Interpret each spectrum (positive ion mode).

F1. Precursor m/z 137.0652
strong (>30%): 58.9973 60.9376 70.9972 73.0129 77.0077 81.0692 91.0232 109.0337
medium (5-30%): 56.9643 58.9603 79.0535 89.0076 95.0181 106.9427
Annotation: Precursor loses C2H4 to 109.0337, C3H6 to 95.0181, C2H6O to 91.0232. Observed at 17.2 min.

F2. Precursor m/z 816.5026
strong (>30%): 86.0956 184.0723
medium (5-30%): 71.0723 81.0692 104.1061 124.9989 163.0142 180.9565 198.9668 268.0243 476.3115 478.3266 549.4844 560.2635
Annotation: By mass alone: 104.1061 C5H14NO+, 86.0956 C5H12N+, 81.0692 C6H9+. Commonly read as 104.1061 (choline), though other structures fit. Observed at 17.2 min.

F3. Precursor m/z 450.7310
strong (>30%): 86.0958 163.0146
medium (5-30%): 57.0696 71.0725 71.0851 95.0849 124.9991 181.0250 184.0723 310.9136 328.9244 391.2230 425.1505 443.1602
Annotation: By mass alone: 95.0849 C7H11+, 86.0958 C5H12N+, 71.0851 C5H11+, 57.0696 C4H9+. Observed at 17.3 min.

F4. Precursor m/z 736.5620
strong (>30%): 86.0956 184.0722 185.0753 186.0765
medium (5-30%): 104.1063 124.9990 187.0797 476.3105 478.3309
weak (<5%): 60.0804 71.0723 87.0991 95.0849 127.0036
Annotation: By mass alone: 104.1063 C5H14NO+, 86.0956 C5H12N+. Observed at 17.3 min.

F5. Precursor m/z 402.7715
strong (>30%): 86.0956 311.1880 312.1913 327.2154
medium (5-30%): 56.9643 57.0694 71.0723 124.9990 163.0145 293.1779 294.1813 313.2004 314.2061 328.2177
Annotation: By mass alone: 86.0956 C5H12N+, 57.0694 C4H9+. Observed at 17.3 min.

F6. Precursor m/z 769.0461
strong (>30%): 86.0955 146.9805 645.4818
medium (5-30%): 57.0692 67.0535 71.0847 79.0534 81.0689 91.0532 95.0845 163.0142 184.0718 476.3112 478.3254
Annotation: By mass alone: 95.0845 C7H11+, 91.0532 C7H7+, 86.0955 C5H12N+, 81.0689 C6H9+, 79.0534 C6H7+, 71.0847 C5H11+, 67.0535 C5H7+, 57.0692 C4H9+. Observed at 17.3 min.

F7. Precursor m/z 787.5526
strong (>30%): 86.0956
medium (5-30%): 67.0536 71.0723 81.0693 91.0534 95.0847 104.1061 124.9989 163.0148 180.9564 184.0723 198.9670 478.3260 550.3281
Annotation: By mass alone: 104.1061 C5H14NO+, 95.0847 C7H11+, 91.0534 C7H7+, 86.0956 C5H12N+, 81.0693 C6H9+, 67.0536 C5H7+. Commonly read as 104.1061 (choline), though other structures fit. Observed at 17.3 min.

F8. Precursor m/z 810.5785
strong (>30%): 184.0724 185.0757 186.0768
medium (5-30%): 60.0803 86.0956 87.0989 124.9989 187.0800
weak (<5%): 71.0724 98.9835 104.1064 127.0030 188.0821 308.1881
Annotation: By mass alone: 86.0956 C5H12N+, 60.0803 C3H10N+. Observed at 17.3 min.

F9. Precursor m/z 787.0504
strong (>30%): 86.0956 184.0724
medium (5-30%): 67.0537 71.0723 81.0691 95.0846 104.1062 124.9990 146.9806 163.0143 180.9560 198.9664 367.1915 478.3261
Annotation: By mass alone: 104.1062 C5H14NO+, 95.0846 C7H11+, 86.0956 C5H12N+, 81.0691 C6H9+, 67.0537 C5H7+. Commonly read as 104.1062 (choline), though other structures fit. Observed at 17.3 min.

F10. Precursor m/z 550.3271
strong (>30%): 86.0959 [C5H12N+] 550.3281 [precursor]
medium (5-30%): 67.0538 [C5H7+] 71.0725 79.0537 [C6H7+] 91.0537 [C7H7+] 93.0693 [C7H9+] 124.9992 [C2H6O4P+] 163.0148 [C5H8O4P+] 181.0253 [C5H10O5P+] 184.0726 [C5H15NO4P+] 491.2545
weak (<5%): 104.1064 [C5H14NO+] 105.0693
Annotation: Tentative composition C30H49NO6P+. Observed at 17.3 min.
Chance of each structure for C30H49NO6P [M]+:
- CCC=CCC=CCC=CCC=CCC=CCC=CCCC(=O)OCC1COP(=O)(OCC[N+](C)(C)C)O1 (in silico) (9%)
- other (91%)

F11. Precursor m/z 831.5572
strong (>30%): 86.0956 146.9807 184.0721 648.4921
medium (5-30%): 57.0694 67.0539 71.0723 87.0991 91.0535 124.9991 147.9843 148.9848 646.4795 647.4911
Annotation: By mass alone: 91.0535 C7H7+, 86.0956 C5H12N+, 67.0539 C5H7+, 57.0694 C4H9+. Observed at 17.3 min.

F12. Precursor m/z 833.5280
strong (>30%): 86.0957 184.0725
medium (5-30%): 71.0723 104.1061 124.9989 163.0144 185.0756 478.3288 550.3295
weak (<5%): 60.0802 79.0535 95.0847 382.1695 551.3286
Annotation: By mass alone: 104.1061 C5H14NO+, 86.0957 C5H12N+. Observed at 17.3 min.

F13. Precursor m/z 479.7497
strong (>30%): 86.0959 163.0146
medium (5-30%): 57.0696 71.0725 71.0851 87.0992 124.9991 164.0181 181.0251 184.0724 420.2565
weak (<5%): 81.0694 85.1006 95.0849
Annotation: By mass alone: 86.0959 C5H12N+, 71.0851 C5H11+, 57.0696 C4H9+. Observed at 17.4 min.

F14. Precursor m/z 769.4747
strong (>30%): 146.9805 [C2H5NaO4P+] 645.4825 [C41H66NaO4+]
medium (5-30%): 57.0693 [C4H9+] 67.0535 [C5H7+] 71.0848 [C5H11+] 79.0534 [C6H7+] 81.0690 [C6H9+] 86.0955 91.0533 [C7H7+] 93.0689 [C7H9+] 95.0845 [C7H11+] 184.0720 623.5008 [C41H67O4+]
weak (<5%): 105.0688 [C8H9+]
Annotation: Tentative composition C43H71NaO8P+. Another ion of the same compound would help confirm this. Observed at 17.4 min.

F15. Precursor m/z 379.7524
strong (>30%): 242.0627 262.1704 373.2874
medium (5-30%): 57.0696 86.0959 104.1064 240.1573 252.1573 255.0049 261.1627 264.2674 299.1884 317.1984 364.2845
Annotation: By mass alone: 104.1064 C5H14NO+, 86.0959 C5H12N+, 57.0696 C4H9+. Observed at 17.4 min.

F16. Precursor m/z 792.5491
strong (>30%): 86.0957 [C5H12N+] 146.9807 [C2H5NaO4P+] 184.0723 609.4828
medium (5-30%): 57.0694 [C4H9+] 67.0536 [C5H7+] 71.0722 81.0692 [C6H9+] 93.0691 [C7H9+] 95.0848 [C7H11+] 104.1062 [C5H14NO+] 124.9988 367.1938 587.5043
Annotation: Tentative composition C43H80NNaO8P+. Likely class: Glycerophospholipids. Observed at 17.5 min.

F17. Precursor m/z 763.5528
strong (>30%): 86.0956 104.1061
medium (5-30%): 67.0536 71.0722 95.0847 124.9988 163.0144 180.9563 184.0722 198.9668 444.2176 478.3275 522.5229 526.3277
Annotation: By mass alone: 104.1061 C5H14NO+, 95.0847 C7H11+, 86.0956 C5H12N+, 67.0536 C5H7+. Commonly read as 104.1061 (choline), though other structures fit. Observed at 17.5 min.

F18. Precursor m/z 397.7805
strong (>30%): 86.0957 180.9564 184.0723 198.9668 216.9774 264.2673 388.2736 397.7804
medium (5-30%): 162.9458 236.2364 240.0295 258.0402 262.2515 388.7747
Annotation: By mass alone: 86.0957 C5H12N+. Observed at 17.5 min.

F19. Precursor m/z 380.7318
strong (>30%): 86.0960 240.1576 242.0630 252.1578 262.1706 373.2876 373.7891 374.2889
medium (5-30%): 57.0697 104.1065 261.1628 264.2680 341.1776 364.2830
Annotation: By mass alone: 104.1065 C5H14NO+, 86.0960 C5H12N+, 57.0697 C4H9+. Commonly read as 104.1065 (choline), though other structures fit. Observed at 17.5 min.

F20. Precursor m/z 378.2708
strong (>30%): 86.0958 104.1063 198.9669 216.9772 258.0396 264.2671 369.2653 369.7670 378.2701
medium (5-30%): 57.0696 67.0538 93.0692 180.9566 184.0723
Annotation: By mass alone: 104.1063 C5H14NO+, 93.0692 C7H9+, 86.0958 C5H12N+, 67.0538 C5H7+, 57.0696 C4H9+. Commonly read as 104.1063 (choline), though other structures fit. Observed at 17.5 min.

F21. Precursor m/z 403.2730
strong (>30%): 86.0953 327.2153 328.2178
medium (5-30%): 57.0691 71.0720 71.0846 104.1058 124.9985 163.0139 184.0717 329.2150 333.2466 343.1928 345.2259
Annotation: By mass alone: 104.1058 C5H14NO+, 86.0953 C5H12N+, 71.0846 C5H11+, 57.0691 C4H9+. Observed at 17.5 min.

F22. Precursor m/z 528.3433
strong (>30%): 86.0955 [C5H12N+] 528.3409 [precursor]
medium (5-30%): 71.0722 81.0690 [C6H9+] 87.0990 93.0690 [C7H9+] 124.9987 [C2H6O4P+] 163.0143 [C5H8O4P+] 181.0247 [C5H10O5P+] 184.0721 [C5H15NO4P+] 469.2689 [C25H42O6P+ loss of C3H9N]
weak (<5%): 67.0536 [C5H7+] 95.0845 [C7H11+] 104.1059 [C5H14NO+]
Annotation: Tentative composition C28H51NO6P+. Likely class: Glycerophospholipids. Observed at 17.5 min.

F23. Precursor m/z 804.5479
strong (>30%): 184.0724
medium (5-30%): 86.0958 [C5H12N+] 124.9991 146.9809 [C2H5NaO4P+] 623.4883
weak (<5%): 57.0696 60.0804 71.0725 87.0993 95.0849 104.1063 147.9840 622.4844 747.4769
Annotation: Tentative composition C44H80NNaO8P+. Observed at 17.5 min.

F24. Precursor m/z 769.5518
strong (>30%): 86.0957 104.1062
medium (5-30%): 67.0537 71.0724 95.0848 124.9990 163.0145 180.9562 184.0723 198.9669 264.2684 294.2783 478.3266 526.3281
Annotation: By mass alone: 104.1062 C5H14NO+, 95.0848 C7H11+, 86.0957 C5H12N+, 67.0537 C5H7+. Commonly read as 104.1062 (choline), though other structures fit. Observed at 17.5 min.

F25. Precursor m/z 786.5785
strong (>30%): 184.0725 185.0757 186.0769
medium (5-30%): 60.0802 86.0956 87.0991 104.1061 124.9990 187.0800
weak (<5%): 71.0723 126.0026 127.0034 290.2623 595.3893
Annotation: By mass alone: 104.1061 C5H14NO+, 86.0956 C5H12N+, 60.0802 C3H10N+. Observed at 17.5 min.

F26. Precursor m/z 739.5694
strong (>30%): 86.0956 [C5H12N+] 146.9807 [C2H5NaO4P+] 556.5044 [C37H66NO2+] 680.4969
medium (5-30%): 71.0723 95.0848 [C7H11+] 104.1061 [C5H14NO+] 124.9991 163.0145 184.0723 336.0700 455.1837 478.3279 526.3268
Annotation: C40H81N2NaO6P+; most likely C40H81N2O6P as [M+Na]+. No structure assigned. Observed at 17.6 min.

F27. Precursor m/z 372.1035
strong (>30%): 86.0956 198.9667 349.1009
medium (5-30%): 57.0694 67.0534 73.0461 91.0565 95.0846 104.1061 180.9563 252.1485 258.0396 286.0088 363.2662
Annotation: By mass alone: 104.1061 C5H14NO+, 95.0846 C7H11+, 86.0956 C5H12N+, 67.0534 C5H7+, 57.0694 C4H9+. Commonly read as 86.0956 (leucine or isoleucine immonium), though other structures fit. Observed at 17.6 min.

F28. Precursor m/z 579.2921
strong (>30%): 81.0692 [C6H9+] 95.0847 [C7H11+] 98.9834 [H4O4P+] 155.0094 [C3H8O5P+] 337.2728
medium (5-30%): 57.0694 [C4H9+] 67.0537 [C5H7+] 69.0693 [C5H9+] 71.0849 [C5H11+] 83.0849 [C6H11+] 109.1004 [C8H13+] 123.1162 [C9H15+] 245.2249 [C18H29+] 263.2357 [C18H31O+]
Annotation: Tentative composition C27H48O11P+. Observed at 17.6 min.

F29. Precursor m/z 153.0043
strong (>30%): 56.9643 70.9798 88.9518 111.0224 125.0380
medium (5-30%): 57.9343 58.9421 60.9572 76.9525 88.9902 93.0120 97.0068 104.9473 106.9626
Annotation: Reads as inorganic or metal-containing ion. Observed at 17.6 min.

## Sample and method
Sample origin: Homo sapiens
Mass spectrometer: Orbitrap Fusion Lumos
Preparation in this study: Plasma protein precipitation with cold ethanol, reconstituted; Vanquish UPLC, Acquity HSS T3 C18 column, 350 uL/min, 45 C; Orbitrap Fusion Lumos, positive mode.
This injection: method: C18 HSS T3, positive mode; extract: cold ethanol protein precipitation; material: plasma (NIST SRM 1950)
Dataset: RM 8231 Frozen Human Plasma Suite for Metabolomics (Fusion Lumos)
